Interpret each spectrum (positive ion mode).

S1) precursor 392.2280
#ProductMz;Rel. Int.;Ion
149.0232;100;C8H5O3+
150.0266;39;
71.0854;17;C5H11+
167.0340;13;C8H7O4+
88.1120;10;
57.0698;10;C4H9+
168.0374;6;
97.0652;3;
72.0891;3;
331.1018;3;
151.8627;3;
379.9504;3;
83.9195;2;
337.1017;2;
172.9090;2;
59.9530;2;
Tentative composition C18H34NO8+. This spectrum alone may not be enough to confirm it. The spectrum may be mixed. Eluted at 19.5 min. Energy setting: 30.

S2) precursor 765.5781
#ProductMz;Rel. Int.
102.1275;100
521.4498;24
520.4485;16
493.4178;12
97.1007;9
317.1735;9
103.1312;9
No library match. No formula scored well. Small ions: 102.1275 C6H16N+, 97.1007 C7H13+. The spectrum may be mixed. Eluted at 19.5 min. Energy setting: 30.

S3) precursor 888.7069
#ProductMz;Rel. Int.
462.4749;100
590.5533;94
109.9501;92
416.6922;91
Tentative composition C57H94NO6+. This scan alone may not settle the call. Eluted at 19.5 min. Energy setting: 30.

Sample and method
Source: Caenorhabditis elegans
MS platform: Thermo Orbitrap ID-X Tribrid
Study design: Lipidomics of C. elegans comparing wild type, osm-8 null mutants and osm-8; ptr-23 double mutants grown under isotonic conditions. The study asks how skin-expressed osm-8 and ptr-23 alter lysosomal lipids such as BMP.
Method: positive mode lipidomics, C18
Time: day 1 adult
Material: whole worms (day 1 adults)
Medium: NGM plates with OP50, 51 mM NaCl
Genotype: osm-8(dr170) mutant
Dataset: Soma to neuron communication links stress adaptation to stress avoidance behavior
